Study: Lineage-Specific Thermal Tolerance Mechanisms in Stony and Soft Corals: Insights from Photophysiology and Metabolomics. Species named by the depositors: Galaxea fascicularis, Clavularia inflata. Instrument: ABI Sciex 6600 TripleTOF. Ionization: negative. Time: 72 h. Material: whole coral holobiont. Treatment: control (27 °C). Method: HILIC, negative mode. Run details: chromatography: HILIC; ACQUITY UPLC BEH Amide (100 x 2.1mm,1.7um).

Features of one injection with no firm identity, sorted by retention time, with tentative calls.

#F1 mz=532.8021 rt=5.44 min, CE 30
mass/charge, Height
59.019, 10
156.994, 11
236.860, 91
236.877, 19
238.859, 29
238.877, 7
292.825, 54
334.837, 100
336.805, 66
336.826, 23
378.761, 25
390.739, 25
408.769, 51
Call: Reads as inorganic or metal-containing ion.

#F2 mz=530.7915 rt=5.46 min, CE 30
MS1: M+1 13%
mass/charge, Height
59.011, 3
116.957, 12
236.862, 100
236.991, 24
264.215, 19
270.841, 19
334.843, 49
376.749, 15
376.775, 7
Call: Reads as inorganic or metal-containing ion.

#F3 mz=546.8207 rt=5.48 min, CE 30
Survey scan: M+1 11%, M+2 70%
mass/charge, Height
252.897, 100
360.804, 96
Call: Reads as inorganic or metal-containing ion. This scan alone may not settle the call.

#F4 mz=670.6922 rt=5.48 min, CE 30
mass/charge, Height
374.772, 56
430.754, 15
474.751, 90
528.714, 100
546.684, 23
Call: Reads as inorganic or metal-containing ion.

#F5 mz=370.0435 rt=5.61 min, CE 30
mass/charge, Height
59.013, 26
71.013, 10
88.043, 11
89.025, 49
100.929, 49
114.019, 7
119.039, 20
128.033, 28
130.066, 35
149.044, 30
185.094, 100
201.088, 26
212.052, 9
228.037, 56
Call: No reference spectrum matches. No confident formula. Small ions: 114.019 C4H4NO3-, 71.013 C3H3O2-, 59.013 C2H3O2-. The spectrum may be mixed.

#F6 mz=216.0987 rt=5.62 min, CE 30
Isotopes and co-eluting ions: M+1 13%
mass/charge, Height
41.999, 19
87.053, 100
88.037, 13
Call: Tentative composition C8H14N3O4-.

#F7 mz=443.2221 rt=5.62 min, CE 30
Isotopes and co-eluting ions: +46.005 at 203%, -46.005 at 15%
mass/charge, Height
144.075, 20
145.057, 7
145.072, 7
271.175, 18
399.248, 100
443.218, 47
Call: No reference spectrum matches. No confident formula.

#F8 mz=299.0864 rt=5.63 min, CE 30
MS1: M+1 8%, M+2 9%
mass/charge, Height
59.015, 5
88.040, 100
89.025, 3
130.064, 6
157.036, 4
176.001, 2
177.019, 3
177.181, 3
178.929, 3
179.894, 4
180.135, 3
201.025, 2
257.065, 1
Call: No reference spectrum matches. Tentative formulas, best first: C12H15N2O7-, score 0.66. Top candidate: [M-H]- of C12H16N2O7. Small ions: 88.040 C3H6NO2-.

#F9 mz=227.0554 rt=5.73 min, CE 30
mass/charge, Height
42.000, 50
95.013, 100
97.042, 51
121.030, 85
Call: Tentative composition C10H11O6-. The spectrum may be mixed.

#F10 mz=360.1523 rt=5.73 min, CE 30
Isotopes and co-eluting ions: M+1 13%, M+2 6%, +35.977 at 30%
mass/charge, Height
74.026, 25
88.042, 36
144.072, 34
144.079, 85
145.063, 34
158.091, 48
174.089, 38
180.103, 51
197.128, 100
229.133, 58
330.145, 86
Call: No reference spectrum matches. No confident formula. Losses from the precursor: CH2O to 330.145. Small ions: 74.026 C2H4NO2-. Commonly read as 74.026 (glycinate), though other structures fit.

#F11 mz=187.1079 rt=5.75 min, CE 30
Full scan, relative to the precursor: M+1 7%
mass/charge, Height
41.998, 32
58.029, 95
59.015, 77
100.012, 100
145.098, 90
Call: The ion is C8H15N2O3-. Class: Carboxylic acids and derivatives.

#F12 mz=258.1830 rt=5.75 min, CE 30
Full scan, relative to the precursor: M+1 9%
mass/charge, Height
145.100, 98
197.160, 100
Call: Tentative composition C12H24N3O3-. This scan alone may not settle the call. Much of the strong signal is not assigned to this ion.

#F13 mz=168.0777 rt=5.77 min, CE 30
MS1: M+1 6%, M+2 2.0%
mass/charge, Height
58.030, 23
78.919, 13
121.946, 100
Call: The ion is C7H10N3O2-. Another ion of the same compound would help confirm this. Much of the strong signal is not assigned to this ion.

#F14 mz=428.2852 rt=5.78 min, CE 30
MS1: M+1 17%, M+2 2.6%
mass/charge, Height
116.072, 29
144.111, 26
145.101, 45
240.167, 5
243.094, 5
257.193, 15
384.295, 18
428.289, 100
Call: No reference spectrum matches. No confident formula. Losses from the precursor: CO2 to 384.295. Small ions: 116.072 C5H10NO2-.

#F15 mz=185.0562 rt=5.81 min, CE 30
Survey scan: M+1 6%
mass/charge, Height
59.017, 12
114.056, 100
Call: Tentative composition C7H9N2O4-.
Possible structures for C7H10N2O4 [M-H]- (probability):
  0.12 3-(4-methyl-2,5-dioxoimidazolidin-4-yl)propanoic acid, CC1(CCC(=O)O)NC(=O)NC1=O
  0.88 not listed

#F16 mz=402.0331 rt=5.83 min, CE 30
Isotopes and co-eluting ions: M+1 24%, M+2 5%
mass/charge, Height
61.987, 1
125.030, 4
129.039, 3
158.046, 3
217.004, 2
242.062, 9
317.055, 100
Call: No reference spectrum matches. Tentative formulas, best first: C15H16NO8S2-, score 0.08.

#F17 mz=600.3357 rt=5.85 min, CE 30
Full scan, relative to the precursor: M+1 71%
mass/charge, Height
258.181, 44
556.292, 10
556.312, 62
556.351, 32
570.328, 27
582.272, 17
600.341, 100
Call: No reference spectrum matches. Tentative formulas, best first: C30H50NO11-, score 0.29. Losses from the precursor: CH2O to 570.328, CO2 to 556.351.

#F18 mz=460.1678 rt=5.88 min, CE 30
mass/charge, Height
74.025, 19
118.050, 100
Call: Tentative composition C16H30NO14-.

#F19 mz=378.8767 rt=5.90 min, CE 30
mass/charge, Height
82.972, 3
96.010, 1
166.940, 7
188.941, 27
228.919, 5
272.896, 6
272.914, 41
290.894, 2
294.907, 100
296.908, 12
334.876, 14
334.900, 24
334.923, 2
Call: Reads as inorganic or metal-containing ion. This scan alone may not settle the call.

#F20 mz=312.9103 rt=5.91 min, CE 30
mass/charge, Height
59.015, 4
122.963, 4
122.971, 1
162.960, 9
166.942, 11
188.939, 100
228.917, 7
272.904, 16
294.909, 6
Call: Reads as inorganic or metal-containing ion.

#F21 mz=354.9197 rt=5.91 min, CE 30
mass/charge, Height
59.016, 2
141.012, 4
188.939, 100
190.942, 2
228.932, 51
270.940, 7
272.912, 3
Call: Reads as inorganic or metal-containing ion.

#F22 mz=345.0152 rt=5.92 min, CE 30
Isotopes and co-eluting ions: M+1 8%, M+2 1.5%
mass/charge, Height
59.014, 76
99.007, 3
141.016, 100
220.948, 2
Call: Reads as salt cluster ion (C8H13O9Na4-).

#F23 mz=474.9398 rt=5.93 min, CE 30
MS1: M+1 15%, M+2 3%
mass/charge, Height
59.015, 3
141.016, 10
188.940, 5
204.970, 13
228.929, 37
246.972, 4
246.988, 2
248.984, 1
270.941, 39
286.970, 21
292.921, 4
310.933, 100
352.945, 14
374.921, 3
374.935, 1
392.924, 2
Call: Reads as inorganic or metal-containing ion.

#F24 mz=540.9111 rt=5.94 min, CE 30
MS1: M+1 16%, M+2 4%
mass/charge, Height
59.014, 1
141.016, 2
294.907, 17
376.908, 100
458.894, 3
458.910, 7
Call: Reads as inorganic or metal-containing ion.

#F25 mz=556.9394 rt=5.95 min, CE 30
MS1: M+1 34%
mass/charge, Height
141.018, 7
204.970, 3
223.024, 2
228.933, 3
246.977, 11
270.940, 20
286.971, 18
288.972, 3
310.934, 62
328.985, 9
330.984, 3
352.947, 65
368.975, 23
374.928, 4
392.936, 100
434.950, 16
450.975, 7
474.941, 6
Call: Reads as inorganic or metal-containing ion.
